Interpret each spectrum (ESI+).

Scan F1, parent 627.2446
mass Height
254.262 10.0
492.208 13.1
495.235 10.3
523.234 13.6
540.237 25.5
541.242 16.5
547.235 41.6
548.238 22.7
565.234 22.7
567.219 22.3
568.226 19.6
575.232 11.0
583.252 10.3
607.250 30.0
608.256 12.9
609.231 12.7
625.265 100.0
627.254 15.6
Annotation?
Ion formula probably C34H35N4O8+. Elutes at 7.4 min.

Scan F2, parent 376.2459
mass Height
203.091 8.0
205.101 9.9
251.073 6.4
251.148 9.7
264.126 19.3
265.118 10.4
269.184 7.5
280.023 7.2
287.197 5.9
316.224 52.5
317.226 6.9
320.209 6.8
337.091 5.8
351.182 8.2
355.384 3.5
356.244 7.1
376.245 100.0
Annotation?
Ion formula probably C20H35NNaO4+. Elutes at 7.5 min.

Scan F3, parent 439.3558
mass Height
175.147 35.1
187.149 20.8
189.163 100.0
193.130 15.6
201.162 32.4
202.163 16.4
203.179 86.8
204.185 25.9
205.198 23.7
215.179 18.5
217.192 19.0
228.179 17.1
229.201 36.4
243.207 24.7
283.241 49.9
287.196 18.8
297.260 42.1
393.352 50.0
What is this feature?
The ion is C30H47O2+. Elutes at 7.7 min.

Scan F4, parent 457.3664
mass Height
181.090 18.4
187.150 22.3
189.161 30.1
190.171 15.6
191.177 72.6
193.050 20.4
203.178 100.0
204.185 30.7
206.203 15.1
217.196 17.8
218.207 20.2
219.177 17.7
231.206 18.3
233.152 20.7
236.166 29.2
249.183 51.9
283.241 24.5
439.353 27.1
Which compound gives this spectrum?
The ion is C30H49O3+. Elutes at 7.7 min.

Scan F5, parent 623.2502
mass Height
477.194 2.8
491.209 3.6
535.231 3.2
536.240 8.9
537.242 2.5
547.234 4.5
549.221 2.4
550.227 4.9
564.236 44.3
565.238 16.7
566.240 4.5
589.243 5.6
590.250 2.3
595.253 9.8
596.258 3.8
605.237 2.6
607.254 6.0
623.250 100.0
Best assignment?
Likely formula C35H34N4O7 ([M+H]+, ion C35H35N4O7+). Elutes at 7.8 min.

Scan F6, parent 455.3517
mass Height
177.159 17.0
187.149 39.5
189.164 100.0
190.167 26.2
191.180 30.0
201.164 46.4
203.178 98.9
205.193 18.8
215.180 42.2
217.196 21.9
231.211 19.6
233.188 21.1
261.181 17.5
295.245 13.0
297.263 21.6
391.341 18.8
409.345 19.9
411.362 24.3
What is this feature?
The ion is C30H47O3+. Elutes at 7.9 min.

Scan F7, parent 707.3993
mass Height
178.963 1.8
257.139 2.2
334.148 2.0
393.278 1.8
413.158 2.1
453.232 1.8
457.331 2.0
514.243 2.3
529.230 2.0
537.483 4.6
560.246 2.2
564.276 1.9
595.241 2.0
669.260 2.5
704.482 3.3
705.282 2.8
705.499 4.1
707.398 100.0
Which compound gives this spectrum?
Ion formula probably C36H60NaO12+. A better scan would help confirm this. Elutes at 8.0 min.

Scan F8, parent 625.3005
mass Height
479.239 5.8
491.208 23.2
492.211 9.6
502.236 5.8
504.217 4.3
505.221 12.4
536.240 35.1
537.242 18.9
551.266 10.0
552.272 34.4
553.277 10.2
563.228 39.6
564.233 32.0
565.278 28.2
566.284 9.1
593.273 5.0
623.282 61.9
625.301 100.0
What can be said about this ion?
Likely formula C36H40N4O6 ([M+H]+, ion C36H41N4O6+). A better scan would help confirm this. Elutes at 8.0 min.
Chance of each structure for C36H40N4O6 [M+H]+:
COC(=O)CCC1=C(C)c2cc3[nH]c(cc3C)cc3[nH]c(cc4nc(cc1n2)C(CCC(=O)OC)=C4C)c(CCC(=O)OC)c3C 0.05
COC(=O)CCc1c2[nH]c(c1C)C=c1[nH]c(c(C)c1C(C)=O)=Cc1[nH]c(c(C)c1C(C)=O)C=c1[nH]c(c(CCC(=O)OC)c1C)=C2 0.04
CCC1=C(C)C2=CC3=C(C=CO)C(C)(O)C(=CC4=NC(=CC5=NC(=CC1=N2)C(C)=C5CCC(=O)OC)C(CCC(=O)OC)=C4C)N3 0.04
other 0.87
Peak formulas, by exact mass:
625.301 = C36H41N4O6+ precursor
593.273 = C35H37N4O5+
565.278 = C34H37N4O4+
563.228 = C33H31N4O5+
552.272 = C35H38NO5+
551.266 = C33H35N4O4+
537.242 = C36H31N3O2+•
504.217 = C33H30NO4+
491.208 = C30H27N4O3+

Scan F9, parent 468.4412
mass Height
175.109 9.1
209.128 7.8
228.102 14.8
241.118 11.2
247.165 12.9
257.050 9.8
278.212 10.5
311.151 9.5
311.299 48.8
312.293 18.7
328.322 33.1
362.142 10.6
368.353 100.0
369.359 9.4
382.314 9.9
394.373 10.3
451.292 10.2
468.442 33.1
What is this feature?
The ion is C29H58NO3+. Elutes at 8.1 min.

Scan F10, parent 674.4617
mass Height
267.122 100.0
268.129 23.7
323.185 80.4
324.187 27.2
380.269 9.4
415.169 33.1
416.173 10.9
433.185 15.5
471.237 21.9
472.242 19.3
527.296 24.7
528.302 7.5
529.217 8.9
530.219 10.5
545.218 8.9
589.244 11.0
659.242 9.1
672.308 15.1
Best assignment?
Likely CC(C)(C)c1cc(CCC(=O)OCC(CO)(CO)COC(=O)CCc2cc(C(C)(C)C)c(O)c(C(C)(C)C)c2)cc(C(C)(C)C)c1O (C39H60O8, [M+NH4]+). A better scan would help confirm this. Elutes at 8.2 min.
Chance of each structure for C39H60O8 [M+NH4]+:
CC(C)(C)c1cc(CCC(=O)OCC(CO)(CO)COC(=O)CCc2cc(C(C)(C)C)c(O)c(C(C)(C)C)c2)cc(C(C)(C)C)c1O 0.73
other 0.27
Peak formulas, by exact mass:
433.185 = C23H29O8+
323.185 = C18H27O5+
268.129 = C14H20O5+•
267.122 = C14H19O5+

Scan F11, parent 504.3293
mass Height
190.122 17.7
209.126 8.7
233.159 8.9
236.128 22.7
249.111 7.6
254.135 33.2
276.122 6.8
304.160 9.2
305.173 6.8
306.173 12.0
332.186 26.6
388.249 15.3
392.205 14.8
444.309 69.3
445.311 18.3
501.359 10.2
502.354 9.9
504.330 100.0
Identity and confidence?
Likely formula C27H47NO6 ([M+Na]+, ion C27H47NNaO6+). A better scan would help confirm this. Elutes at 8.4 min.
Peak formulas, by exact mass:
504.330 = C27H47NNaO6+ precursor
392.205 = C19H31NNaO6+
276.122 = C15H18NO4+
254.135 = C11H21NNaO4+
249.111 = C14H17O4+
236.128 = C13H18NO3+
190.122 = C12H16NO+

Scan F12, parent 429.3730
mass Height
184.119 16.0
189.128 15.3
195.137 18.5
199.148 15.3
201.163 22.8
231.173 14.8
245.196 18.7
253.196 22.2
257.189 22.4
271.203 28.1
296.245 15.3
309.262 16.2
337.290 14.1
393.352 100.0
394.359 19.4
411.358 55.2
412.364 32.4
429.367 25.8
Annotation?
The ion is C29H49O2+. Elutes at 8.4 min.

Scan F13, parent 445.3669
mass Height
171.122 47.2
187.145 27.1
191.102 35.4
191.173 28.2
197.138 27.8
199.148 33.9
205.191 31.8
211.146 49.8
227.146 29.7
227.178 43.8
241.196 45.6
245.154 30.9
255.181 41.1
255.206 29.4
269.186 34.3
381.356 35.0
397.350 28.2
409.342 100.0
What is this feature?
Ion formula probably C29H49O3+. Some main peaks are unassigned, so the spectrum may be mixed. Elutes at 8.7 min.

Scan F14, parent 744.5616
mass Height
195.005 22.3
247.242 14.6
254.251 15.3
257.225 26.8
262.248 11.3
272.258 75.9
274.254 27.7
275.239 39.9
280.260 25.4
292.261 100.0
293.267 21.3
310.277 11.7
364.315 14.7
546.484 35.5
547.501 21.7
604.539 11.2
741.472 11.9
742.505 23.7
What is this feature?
Ion formula probably C41H78NO10+. A better scan would help confirm this. Elutes at 8.7 min.

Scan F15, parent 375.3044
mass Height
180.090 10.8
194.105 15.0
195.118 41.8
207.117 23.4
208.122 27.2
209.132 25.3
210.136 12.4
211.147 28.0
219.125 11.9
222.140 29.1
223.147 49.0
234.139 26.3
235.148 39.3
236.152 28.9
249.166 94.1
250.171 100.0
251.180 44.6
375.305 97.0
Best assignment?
Ion formula probably C28H39+. A better scan would help confirm this. Elutes at 8.7 min.
Peak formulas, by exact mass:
375.305 = C28H39+ precursor
251.180 = C19H23+
250.171 = C19H22+•
235.148 = C18H19+
223.147 = C17H19+
222.140 = C17H18+•
209.132 = C16H17+
207.117 = C16H15+

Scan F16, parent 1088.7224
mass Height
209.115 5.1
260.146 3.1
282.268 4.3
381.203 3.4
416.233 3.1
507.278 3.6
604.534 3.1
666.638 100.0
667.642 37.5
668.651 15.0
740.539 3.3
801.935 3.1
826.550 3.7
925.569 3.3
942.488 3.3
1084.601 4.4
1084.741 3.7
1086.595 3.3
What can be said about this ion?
Likely formula C54H106NO18P ([M+H]+, ion C54H107NO18P+). Class: Sphingolipids. Elutes at 8.9 min.
Chance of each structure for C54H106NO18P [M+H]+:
MIPC t18:0/24:0, CCCCCCCCCCCCCCCCCCCCCCC(O)C(=O)NC(COP(=O)(O)OC1C(O)C(O)C(O)C(O)C1OC1OC(CO)C(O)C(O)C1O)C(O)C(O)CCCCCCCCCCCCCC 0.29
MIPC t20:0/22:0, CCCCCCCCCCCCCCCCCCCCC(O)C(=O)NC(COP(=O)(O)OC1C(O)C(O)C(O)C(O)C1OC1OC(CO)C(O)C(O)C1O)C(O)C(O)CCCCCCCCCCCCCCCC 0.21
other 0.50
Peak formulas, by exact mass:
666.638 = C42H84NO4+

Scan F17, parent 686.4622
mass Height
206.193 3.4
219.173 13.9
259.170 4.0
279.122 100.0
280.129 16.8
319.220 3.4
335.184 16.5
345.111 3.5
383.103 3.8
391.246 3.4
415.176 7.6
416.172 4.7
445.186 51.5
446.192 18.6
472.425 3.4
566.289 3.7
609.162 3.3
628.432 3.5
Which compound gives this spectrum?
Likely formula C40H60O8 ([M+NH4]+, ion C40H64NO8+). Class: Benzene and substituted derivatives. Elutes at 8.9 min.
Chance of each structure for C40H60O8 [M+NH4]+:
CC(COC=O)(COC(=O)CCc1cc(C(C)(C)C)c(O)c(C(C)(C)C)c1)COC(=O)CCc1cc(C(C)(C)C)c(O)c(C(C)(C)C)c1 0.08
CC(C)(C)c1cc(CCC(=O)OCC2(COC(=O)CCc3cc(C(C)(C)C)c(O)c(C(C)(C)C)c3)COCOC2)cc(C(C)(C)C)c1O (in silico) 0.04
other 0.88
Peak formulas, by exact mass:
445.186 = C24H29O8+
416.172 = C22H26NO7+
415.176 = C23H27O7+
335.184 = C19H27O5+
280.129 = C15H20O5+•
279.122 = C15H19O5+
259.170 = C17H23O2+
219.173 = C15H23O+

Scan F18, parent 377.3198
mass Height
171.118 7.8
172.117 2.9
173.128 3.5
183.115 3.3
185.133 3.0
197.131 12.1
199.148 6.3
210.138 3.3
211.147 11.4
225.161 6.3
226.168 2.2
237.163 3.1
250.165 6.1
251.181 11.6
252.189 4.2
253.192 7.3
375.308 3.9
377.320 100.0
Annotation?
Ion formula probably C28H41+. A better scan would help confirm this. Elutes at 8.9 min.

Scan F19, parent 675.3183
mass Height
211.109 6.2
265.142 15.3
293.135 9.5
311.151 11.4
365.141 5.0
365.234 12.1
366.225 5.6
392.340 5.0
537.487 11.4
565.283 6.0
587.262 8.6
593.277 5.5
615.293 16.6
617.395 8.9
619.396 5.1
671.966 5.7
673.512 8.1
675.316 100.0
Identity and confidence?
Ion formula probably C40H43N4O6+. A better scan would help confirm this. Elutes at 9.0 min.

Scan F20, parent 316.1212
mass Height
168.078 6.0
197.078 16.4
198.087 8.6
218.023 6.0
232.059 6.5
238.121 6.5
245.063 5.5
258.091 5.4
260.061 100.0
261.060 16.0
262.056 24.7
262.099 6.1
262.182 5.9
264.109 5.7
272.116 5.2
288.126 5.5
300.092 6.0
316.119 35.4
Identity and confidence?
The ion is C17H19ClN3O+. A better scan would help confirm this. Elutes at 9.1 min.

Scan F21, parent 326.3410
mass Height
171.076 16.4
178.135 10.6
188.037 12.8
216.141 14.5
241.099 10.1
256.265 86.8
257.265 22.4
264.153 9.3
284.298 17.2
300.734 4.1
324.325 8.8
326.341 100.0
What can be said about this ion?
Ion formula probably C21H44NO+. A better scan would help confirm this. Elutes at 9.1 min.

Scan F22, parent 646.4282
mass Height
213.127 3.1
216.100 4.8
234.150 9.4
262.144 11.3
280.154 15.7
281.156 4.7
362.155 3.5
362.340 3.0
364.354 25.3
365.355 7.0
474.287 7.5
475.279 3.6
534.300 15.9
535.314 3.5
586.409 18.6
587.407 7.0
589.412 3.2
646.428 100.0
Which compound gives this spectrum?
Ion formula probably C35H61NNaO8+. Elutes at 9.1 min.
Peak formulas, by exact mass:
646.428 = C35H61NNaO8+ precursor
364.354 = C22H47NNaO+
362.155 = C17H25NNaO6+
280.154 = C15H22NO4+
262.144 = C15H20NO3+
234.150 = C14H20NO2+
216.100 = C11H15NNaO2+
213.127 = C15H17O+

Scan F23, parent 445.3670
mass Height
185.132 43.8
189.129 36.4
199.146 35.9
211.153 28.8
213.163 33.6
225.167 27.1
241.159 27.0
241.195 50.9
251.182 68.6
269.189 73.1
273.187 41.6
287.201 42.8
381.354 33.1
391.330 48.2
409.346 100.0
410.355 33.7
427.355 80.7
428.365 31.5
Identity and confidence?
The ion is C29H49O3+. Elutes at 9.2 min.

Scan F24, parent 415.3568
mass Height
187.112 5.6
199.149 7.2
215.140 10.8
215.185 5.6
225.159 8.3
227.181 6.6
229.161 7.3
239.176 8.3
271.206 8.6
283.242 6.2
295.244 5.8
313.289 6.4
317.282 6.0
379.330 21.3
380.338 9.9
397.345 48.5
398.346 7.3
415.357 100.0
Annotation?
The ion is C28H47O2+. A better scan would help confirm this. Elutes at 9.2 min.

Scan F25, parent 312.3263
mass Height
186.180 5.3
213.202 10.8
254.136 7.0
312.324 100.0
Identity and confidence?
Ion formula probably C20H42NO+. Elutes at 9.2 min.

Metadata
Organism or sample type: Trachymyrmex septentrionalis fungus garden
Instrument: maXis
Study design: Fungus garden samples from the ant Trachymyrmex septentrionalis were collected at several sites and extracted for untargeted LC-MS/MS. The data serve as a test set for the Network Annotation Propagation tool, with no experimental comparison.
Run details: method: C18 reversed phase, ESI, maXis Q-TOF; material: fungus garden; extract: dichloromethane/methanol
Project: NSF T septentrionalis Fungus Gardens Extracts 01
